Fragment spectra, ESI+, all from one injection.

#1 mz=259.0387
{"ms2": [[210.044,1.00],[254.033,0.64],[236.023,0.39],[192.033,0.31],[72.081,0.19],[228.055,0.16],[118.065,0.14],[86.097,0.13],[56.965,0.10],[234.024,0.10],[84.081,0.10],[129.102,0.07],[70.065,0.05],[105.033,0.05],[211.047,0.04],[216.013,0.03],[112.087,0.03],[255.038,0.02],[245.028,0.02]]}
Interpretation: Reads as calcium adduct ion (CaC11H11N2O3+). Retention 78 s.

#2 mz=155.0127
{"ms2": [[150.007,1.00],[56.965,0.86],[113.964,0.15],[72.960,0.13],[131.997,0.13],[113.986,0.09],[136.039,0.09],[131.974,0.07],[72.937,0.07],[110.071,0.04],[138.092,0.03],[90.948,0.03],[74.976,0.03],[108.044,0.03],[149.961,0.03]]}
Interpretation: Reads as calcium adduct ion (CaC4H7N2O2+). Retention 78 s.

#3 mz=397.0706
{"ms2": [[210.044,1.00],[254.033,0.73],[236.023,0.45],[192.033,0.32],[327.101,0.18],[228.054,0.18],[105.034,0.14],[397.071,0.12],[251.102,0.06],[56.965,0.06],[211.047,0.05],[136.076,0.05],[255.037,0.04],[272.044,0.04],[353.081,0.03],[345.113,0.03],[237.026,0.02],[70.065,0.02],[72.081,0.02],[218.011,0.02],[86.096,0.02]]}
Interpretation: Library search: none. Formula candidates: C16H17N2O8S+, score 0.28. Retention 80 s.

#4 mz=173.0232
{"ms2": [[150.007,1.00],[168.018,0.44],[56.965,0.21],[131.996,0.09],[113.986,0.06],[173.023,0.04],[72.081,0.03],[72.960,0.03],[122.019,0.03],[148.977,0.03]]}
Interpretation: Likely inorganic or metal-containing ion. Retention 82 s.

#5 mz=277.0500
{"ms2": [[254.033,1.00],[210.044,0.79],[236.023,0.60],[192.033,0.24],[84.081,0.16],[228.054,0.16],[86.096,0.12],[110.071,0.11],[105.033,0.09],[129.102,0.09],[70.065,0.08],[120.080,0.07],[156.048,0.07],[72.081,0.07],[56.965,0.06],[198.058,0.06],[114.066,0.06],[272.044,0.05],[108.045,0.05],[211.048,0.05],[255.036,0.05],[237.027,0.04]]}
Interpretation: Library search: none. No confident formula. By mass alone: 120.080 C8H10N+, 108.045 C6H6NO+, 86.096 C5H12N+, 84.081 C5H10N+, 72.081 C4H10N+, 70.065 C4H8N+. Often a marker: 84.081 (lysine or pipecolate immonium); isomers are possible. Retention 82 s.

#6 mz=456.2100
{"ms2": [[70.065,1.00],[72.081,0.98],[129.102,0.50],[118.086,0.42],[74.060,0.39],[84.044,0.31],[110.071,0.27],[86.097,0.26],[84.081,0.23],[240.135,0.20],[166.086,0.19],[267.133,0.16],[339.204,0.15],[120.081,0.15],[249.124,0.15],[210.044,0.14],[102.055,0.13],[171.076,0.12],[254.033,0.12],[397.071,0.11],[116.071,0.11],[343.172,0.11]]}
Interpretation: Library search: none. Formula candidates: C22H31N3NaO6+, score 0.14. By mass alone: 171.076 C7H11N2O3+, 129.102 C6H13N2O+, 120.081 C8H10N+, 118.086 C5H12NO2+, 116.071 C5H10NO2+, 110.071 C5H8N3+, 102.055 C4H8NO2+, 86.097 C5H12N+, 84.081 C5H10N+, 84.044 C4H6NO+, 74.060 C3H8NO+, 72.081 C4H10N+, 70.065 C4H8N+. Often a marker: 110.071 (histidine immonium), 86.097 (leucine or isoleucine immonium), 84.081 (lysine or pipecolate immonium); isomers are possible. Retention 83 s.

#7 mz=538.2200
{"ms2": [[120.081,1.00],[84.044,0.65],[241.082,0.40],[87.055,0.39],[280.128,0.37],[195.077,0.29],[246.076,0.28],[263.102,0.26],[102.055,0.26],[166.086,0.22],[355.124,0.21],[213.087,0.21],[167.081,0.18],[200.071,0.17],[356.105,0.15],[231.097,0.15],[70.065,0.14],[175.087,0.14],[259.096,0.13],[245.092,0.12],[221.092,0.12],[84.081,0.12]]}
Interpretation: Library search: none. No confident formula. By mass alone: 166.086 C9H12NO2+, 120.081 C8H10N+, 102.055 C4H8NO2+, 87.055 C3H7N2O+, 84.081 C5H10N+, 84.044 C4H6NO+, 70.065 C4H8N+. Often a marker: 120.081 (phenylalanine immonium), 84.044 (glutamate or glutamine fragment); isomers are possible. Retention 84 s.

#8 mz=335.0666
{"ms2": [[335.067,1.00,"C13H16N2NaO5S+ (precursor)"],[206.025,0.28,"C8H9NNaO2S+"],[152.032,0.22,"C5H7NNaO3+"],[204.009,0.18,"C8H7NNaO2S+"],[248.035,0.17,"C10H11NNaO3S+ (loss of C3H5NO2)"],[247.051,0.10,"C10H12N2NaO2S+ (loss of C3H4O3)"],[293.056,0.09,"C11H14N2NaO4S+ (loss of C2H2O)"],[72.081,0.02,"C4H10N+"],[120.066,0.02,"C4H10NO3+"],[207.028,0.02],[317.056,0.01,"C13H14N2NaO4S+ (loss of H2O)"],[74.060,0.01,"C3H8NO+"],[205.012,0.01],[249.038,0.01],[294.060,0.01],[153.035,0.01],[276.029,0.01],[102.055,0.01]]}
Interpretation: [M+Na]+ of C13H16N2O5S, probably Acetaminophen mercapturate, CC(=O)Nc1ccc(O)c(SCC(NC(C)=O)C(=O)O)c1. Retention 85 s.
Structure candidates for C13H16N2O5S [M+Na]+, most likely first: Acetaminophen mercapturate, CC(=O)Nc1ccc(O)c(SCC(NC(C)=O)C(=O)O)c1 0.73; something else 0.27

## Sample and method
Source: Homo sapiens
MS platform: Q Exactive
Preparation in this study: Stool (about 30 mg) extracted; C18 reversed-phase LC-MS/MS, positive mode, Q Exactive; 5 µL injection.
Sample: method: C18 reversed-phase, positive mode, Q Exactive; clinical group: inflammatory bowel disease; material: feces
Study: SEED - Hyperbaric
Tags: stool
Accession: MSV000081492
